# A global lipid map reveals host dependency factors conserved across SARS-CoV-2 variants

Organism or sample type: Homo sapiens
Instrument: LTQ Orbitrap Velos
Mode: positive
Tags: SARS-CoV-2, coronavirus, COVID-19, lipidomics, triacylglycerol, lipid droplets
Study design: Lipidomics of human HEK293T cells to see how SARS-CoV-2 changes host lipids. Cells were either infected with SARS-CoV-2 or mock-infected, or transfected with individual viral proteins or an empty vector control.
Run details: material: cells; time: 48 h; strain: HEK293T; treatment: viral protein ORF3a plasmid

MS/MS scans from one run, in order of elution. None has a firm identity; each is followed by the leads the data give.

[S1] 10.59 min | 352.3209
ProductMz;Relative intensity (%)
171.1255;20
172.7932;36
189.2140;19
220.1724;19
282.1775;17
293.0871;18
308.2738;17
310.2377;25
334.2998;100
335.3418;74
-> Tentative composition C20H43NNaO2+. This ion alone may not settle the call. Some main peaks are unassigned, so the spectrum may be mixed.

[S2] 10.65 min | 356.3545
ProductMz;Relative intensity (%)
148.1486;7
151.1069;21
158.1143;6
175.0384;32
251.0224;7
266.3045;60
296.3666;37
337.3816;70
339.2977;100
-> Composition C22H46NO2+; not identified further.

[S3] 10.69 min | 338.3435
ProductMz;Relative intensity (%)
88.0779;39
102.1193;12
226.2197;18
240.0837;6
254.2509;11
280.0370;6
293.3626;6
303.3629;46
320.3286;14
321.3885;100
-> Tentative composition C22H44NO+. A better scan would help confirm this. Some main peaks are unassigned, so the spectrum may be mixed.

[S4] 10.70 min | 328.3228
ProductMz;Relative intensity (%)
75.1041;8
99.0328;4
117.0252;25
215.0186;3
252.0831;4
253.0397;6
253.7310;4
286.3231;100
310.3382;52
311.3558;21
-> Composition C20H42NO2+; not identified further.

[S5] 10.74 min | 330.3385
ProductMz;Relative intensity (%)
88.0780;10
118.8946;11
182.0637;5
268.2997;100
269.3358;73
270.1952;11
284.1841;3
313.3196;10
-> Tentative composition C20H44NO2+. Some main peaks are unassigned, so the spectrum may be mixed.

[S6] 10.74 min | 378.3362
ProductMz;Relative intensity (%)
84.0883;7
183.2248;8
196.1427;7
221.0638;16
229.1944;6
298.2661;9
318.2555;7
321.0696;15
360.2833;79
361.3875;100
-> Composition C22H45NNaO2+; not identified further. This ion alone may not settle the call. Some main peaks are unassigned, so the spectrum may be mixed.

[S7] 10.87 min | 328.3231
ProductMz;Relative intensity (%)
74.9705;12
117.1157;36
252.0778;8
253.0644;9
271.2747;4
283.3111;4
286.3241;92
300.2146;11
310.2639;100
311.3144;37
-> Tentative composition C20H42NO2+. Some main peaks are unassigned, so the spectrum may be mixed.

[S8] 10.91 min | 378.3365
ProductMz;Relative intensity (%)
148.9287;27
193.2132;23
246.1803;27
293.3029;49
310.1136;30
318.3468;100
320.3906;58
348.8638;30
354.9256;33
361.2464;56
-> Composition C22H45NNaO2+; not identified further. This ion alone may not settle the call. Some main peaks are unassigned, so the spectrum may be mixed.

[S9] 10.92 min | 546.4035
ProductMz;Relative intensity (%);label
121.0656;26;C8H9O+
133.0868;100;
147.0815;14;C10H11O+
163.1142;7;
165.0921;37;C10H13O2+
177.1133;33;
209.1190;20;C12H17O3+
247.2069;46;C17H27O+
291.2334;73;C19H31O2+
403.2320;21;
-> Tentatively CCCCCCCCCc1ccc(OCCOCCOCCOCCOCCOCCOCCO)cc1 or a related isomer (C29H52O8, [M+NH4]+). Estimated probability 0.51.
Ranked candidates for C29H52O8 [M+NH4]+: CCCCCCCCCc1ccc(OCCOCCOCCOCCOCCOCCOCCO)cc1 0.21 | CCCCCCC(C)(C)c1ccc(OCCOCCOCCOCCOCCOCCOCCO)cc1 0.17 | something else 0.62

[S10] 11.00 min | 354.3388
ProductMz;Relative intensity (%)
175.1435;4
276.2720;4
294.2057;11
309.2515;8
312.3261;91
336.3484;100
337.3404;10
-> Tentative composition C22H44NO2+. Some main peaks are unassigned, so the spectrum may be mixed.

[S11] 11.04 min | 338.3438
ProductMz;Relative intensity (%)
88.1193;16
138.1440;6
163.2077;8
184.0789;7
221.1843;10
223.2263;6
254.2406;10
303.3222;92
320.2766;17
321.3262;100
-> Tentative composition C22H44NO+. A better scan would help confirm this. Some main peaks are unassigned, so the spectrum may be mixed.

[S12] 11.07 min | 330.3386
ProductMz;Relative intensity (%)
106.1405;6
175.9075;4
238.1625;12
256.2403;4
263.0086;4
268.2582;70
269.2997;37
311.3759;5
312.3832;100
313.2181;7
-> Tentative composition C20H44NO2+. Some main peaks are unassigned, so the spectrum may be mixed.

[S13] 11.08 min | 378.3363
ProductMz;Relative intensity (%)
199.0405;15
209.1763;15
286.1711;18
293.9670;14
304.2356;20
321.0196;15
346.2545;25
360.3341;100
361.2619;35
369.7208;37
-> Tentative composition C22H45NNaO2+. This ion alone may not settle the call. Some main peaks are unassigned, so the spectrum may be mixed.

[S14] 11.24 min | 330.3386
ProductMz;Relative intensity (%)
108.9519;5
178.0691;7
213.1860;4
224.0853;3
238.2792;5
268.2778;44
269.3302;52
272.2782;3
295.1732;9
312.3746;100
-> Tentative composition C20H44NO2+. Some main peaks are unassigned, so the spectrum may be mixed.

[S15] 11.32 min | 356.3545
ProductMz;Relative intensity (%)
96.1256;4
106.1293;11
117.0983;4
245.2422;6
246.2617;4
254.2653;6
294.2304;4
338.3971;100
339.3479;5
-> Tentative composition C22H46NO2+. Some main peaks are unassigned, so the spectrum may be mixed.
